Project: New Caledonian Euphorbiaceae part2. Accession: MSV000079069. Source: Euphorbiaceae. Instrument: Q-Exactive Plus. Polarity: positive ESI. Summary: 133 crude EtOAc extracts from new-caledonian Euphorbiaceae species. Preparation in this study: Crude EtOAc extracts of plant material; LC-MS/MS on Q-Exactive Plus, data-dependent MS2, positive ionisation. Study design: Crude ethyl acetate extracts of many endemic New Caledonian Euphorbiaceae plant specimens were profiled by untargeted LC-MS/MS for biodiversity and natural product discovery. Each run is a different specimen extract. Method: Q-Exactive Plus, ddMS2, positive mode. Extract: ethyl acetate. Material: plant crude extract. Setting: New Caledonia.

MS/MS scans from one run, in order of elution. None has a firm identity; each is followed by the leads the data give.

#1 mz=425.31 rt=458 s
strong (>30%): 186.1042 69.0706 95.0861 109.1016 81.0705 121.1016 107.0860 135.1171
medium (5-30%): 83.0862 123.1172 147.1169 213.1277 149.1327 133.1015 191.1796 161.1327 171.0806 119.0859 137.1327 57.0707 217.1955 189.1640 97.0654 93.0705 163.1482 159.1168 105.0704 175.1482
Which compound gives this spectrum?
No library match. Formula: undetermined. By mass alone: 163.1482 C12H19+, 161.1327 C12H17+, 159.1168 C12H15+, 149.1327 C11H17+, 147.1169 C11H15+, 137.1327 C10H17+, 135.1171 C10H15+, 133.1015 C10H13+, 123.1172 C9H15+, 121.1016 C9H13+, 119.0859 C9H11+, 109.1016 C8H13+, 107.0860 C8H11+, 105.0704 C8H9+, 97.0654 C6H9O+, 95.0861 C7H11+, 93.0705 C7H9+, 83.0862 C6H11+, 81.0705 C6H9+.

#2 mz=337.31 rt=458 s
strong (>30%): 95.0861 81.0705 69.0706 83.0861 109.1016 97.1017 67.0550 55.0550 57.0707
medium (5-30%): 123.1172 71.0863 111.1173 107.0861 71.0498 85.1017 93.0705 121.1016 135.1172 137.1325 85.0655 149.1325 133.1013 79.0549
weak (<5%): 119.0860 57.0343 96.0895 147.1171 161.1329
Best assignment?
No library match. Formula: undetermined. By mass alone: 149.1325 C11H17+, 137.1325 C10H17+, 135.1172 C10H15+, 133.1013 C10H13+, 123.1172 C9H15+, 121.1016 C9H13+, 111.1173 C8H15+, 109.1016 C8H13+, 107.0861 C8H11+, 97.1017 C7H13+, 95.0861 C7H11+, 93.0705 C7H9+, 85.1017 C6H13+, 85.0655 C5H9O+, 83.0861 C6H11+, 81.0705 C6H9+, 79.0549 C6H7+, 71.0498 C4H7O+.

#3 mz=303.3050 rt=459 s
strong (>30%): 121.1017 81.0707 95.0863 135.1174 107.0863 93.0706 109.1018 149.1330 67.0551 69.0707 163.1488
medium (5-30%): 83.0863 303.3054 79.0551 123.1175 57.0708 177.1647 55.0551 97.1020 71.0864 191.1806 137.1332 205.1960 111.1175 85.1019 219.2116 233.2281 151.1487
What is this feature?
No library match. Formula: undetermined. By mass alone: 163.1488 C12H19+, 151.1487 C11H19+, 149.1330 C11H17+, 137.1332 C10H17+, 135.1174 C10H15+, 123.1175 C9H15+, 121.1017 C9H13+, 111.1175 C8H15+, 109.1018 C8H13+, 107.0863 C8H11+, 95.0863 C7H11+, 93.0706 C7H9+.

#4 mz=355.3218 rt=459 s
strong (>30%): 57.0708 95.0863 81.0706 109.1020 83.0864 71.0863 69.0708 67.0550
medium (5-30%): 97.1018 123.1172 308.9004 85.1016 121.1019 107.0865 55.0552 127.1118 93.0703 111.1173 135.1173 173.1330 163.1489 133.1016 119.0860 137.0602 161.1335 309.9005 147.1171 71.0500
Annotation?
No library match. Formula: undetermined. By mass alone: 147.1171 C11H15+, 137.0602 C8H9O2+, 135.1173 C10H15+, 133.1016 C10H13+, 127.1118 C8H15O+, 123.1172 C9H15+, 121.1019 C9H13+, 119.0860 C9H11+, 111.1173 C8H15+, 109.1020 C8H13+, 97.1018 C7H13+, 95.0863 C7H11+, 93.0703 C7H9+, 85.1016 C6H13+, 81.0706 C6H9+.

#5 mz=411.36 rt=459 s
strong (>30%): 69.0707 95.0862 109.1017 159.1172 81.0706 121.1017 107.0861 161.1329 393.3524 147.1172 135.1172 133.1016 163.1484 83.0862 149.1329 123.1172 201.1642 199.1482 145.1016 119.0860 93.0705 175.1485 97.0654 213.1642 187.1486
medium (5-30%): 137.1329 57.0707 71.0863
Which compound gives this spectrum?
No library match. Formula: undetermined. By mass alone: 163.1484 C12H19+, 161.1329 C12H17+, 159.1172 C12H15+, 149.1329 C11H17+, 147.1172 C11H15+, 145.1016 C11H13+, 137.1329 C10H17+, 135.1172 C10H15+, 133.1016 C10H13+, 123.1172 C9H15+, 121.1017 C9H13+, 119.0860 C9H11+, 109.1017 C8H13+, 107.0861 C8H11+, 97.0654 C6H9O+, 95.0862 C7H11+, 93.0705 C7H9+, 83.0862 C6H11+, 81.0706 C6H9+.

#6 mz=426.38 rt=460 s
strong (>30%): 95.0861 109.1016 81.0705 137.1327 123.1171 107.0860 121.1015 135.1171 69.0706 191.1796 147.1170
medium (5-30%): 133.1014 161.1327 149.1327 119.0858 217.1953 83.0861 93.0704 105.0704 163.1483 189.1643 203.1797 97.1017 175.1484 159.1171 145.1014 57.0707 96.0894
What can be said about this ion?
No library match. Formula: undetermined. By mass alone: 163.1483 C12H19+, 161.1327 C12H17+, 159.1171 C12H15+, 149.1327 C11H17+, 147.1170 C11H15+, 145.1014 C11H13+, 137.1327 C10H17+, 135.1171 C10H15+, 133.1014 C10H13+, 123.1171 C9H15+, 121.1015 C9H13+, 119.0858 C9H11+, 109.1016 C8H13+, 107.0860 C8H11+, 105.0704 C8H9+, 97.1017 C7H13+, 95.0861 C7H11+, 93.0704 C7H9+, 83.0861 C6H11+, 81.0705 C6H9+.

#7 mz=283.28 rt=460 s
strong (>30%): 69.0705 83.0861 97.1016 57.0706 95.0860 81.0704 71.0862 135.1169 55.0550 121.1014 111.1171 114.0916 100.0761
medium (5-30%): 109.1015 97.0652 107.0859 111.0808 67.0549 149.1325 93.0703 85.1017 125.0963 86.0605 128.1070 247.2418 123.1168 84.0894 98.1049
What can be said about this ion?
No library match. Formula: undetermined. By mass alone: 83.0861 C6H11+, 81.0704 C6H9+, 71.0862 C5H11+, 69.0705 C5H9+, 67.0549 C5H7+.

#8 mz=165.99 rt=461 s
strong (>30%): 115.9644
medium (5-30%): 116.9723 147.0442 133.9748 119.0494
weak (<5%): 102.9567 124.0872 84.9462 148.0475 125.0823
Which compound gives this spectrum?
Reads as inorganic or metal-containing ion.

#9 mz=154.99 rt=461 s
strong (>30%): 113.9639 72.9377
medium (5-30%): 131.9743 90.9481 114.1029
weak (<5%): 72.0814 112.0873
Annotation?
Reads as inorganic or metal-containing ion.

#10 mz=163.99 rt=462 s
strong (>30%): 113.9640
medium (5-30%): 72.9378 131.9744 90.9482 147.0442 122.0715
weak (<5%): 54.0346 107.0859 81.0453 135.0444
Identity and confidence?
Reads as inorganic or metal-containing ion.

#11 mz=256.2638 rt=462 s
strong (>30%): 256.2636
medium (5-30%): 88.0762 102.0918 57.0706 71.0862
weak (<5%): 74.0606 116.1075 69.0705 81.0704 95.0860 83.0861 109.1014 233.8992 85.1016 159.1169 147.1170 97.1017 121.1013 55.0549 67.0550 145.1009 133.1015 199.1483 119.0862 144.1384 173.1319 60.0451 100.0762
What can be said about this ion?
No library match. Formula: undetermined. By mass alone: 116.1075 C6H14NO+, 102.0918 C5H12NO+, 97.1017 C7H13+, 88.0762 C4H10NO+, 85.1016 C6H13+, 83.0861 C6H11+, 74.0606 C3H8NO+, 71.0862 C5H11+, 69.0705 C5H9+, 55.0549 C4H7+.

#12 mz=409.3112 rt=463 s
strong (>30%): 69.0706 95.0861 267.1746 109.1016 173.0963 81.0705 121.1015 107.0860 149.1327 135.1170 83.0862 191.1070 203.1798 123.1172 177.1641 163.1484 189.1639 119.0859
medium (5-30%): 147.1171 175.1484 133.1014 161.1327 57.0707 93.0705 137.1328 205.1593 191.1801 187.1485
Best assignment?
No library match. Formula: undetermined. By mass alone: 163.1484 C12H19+, 161.1327 C12H17+, 149.1327 C11H17+, 147.1171 C11H15+, 137.1328 C10H17+, 135.1170 C10H15+, 133.1014 C10H13+, 123.1172 C9H15+, 121.1015 C9H13+, 119.0859 C9H11+, 109.1016 C8H13+, 107.0860 C8H11+, 95.0861 C7H11+, 93.0705 C7H9+, 83.0862 C6H11+, 81.0705 C6H9+.

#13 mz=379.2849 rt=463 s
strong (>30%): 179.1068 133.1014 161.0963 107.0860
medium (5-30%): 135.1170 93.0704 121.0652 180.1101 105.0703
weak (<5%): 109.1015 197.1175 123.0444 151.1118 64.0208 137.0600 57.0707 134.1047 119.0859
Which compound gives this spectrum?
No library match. Formula: undetermined. By mass alone: 135.1170 C10H15+, 133.1014 C10H13+, 121.0652 C8H9O+, 107.0860 C8H11+, 105.0703 C8H9+, 93.0704 C7H9+.

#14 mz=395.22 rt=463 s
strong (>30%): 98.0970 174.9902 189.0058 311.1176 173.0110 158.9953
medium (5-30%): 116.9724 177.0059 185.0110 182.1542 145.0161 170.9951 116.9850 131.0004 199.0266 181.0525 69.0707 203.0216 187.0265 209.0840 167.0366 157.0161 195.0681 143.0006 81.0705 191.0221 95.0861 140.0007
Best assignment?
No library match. Formula: undetermined. By mass alone: 98.0970 C6H12N+, 95.0861 C7H11+, 81.0705 C6H9+.

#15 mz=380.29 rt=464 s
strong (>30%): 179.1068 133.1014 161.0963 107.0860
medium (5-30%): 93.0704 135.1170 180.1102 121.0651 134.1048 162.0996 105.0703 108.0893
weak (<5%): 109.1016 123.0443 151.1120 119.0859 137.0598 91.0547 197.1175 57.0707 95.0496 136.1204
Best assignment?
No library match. Formula: undetermined. By mass alone: 135.1170 C10H15+, 133.1014 C10H13+, 121.0651 C8H9O+, 107.0860 C8H11+, 105.0703 C8H9+, 93.0704 C7H9+.

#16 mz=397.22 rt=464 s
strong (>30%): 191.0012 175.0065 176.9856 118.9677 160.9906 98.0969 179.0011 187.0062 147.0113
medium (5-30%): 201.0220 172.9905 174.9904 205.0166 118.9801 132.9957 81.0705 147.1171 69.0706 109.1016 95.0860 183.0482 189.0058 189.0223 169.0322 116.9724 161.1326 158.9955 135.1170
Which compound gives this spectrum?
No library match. Formula: undetermined. By mass alone: 161.1326 C12H17+, 147.1171 C11H15+, 135.1170 C10H15+, 109.1016 C8H13+, 98.0969 C6H12N+, 95.0860 C7H11+, 81.0705 C6H9+.

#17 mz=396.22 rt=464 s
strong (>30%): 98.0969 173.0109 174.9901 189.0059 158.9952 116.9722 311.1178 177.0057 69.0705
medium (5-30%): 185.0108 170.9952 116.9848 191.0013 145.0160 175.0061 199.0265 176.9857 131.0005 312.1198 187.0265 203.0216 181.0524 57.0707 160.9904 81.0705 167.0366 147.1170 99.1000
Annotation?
Probably not a sample metabolite as such: calcium adduct ion, CaC15H38N3O4S+.

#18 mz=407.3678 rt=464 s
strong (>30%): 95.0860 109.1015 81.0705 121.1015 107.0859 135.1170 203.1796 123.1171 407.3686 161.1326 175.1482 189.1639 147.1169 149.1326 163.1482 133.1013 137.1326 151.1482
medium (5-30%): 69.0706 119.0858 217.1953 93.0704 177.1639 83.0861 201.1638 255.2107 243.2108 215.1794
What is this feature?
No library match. Formula: undetermined. By mass alone: 163.1482 C12H19+, 161.1326 C12H17+, 151.1482 C11H19+, 149.1326 C11H17+, 147.1169 C11H15+, 137.1326 C10H17+, 135.1170 C10H15+, 133.1013 C10H13+, 123.1171 C9H15+, 121.1015 C9H13+, 119.0858 C9H11+, 109.1015 C8H13+, 107.0859 C8H11+, 95.0860 C7H11+, 93.0704 C7H9+, 83.0861 C6H11+, 81.0705 C6H9+, 69.0706 C5H9+.

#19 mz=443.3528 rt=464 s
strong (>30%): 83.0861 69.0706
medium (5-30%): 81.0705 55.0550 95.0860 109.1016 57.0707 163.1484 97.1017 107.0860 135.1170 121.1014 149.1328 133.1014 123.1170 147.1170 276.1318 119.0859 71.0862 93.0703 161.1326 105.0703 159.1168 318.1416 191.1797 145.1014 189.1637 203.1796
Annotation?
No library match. Formula: undetermined. By mass alone: 163.1484 C12H19+, 161.1326 C12H17+, 159.1168 C12H15+, 149.1328 C11H17+, 147.1170 C11H15+, 145.1014 C11H13+, 135.1170 C10H15+, 133.1014 C10H13+, 123.1170 C9H15+, 121.1014 C9H13+, 119.0859 C9H11+, 109.1016 C8H13+, 107.0860 C8H11+, 105.0703 C8H9+, 97.1017 C7H13+, 95.0860 C7H11+, 93.0703 C7H9+, 83.0861 C6H11+, 81.0705 C6H9+, 71.0862 C5H11+, 69.0706 C5H9+.
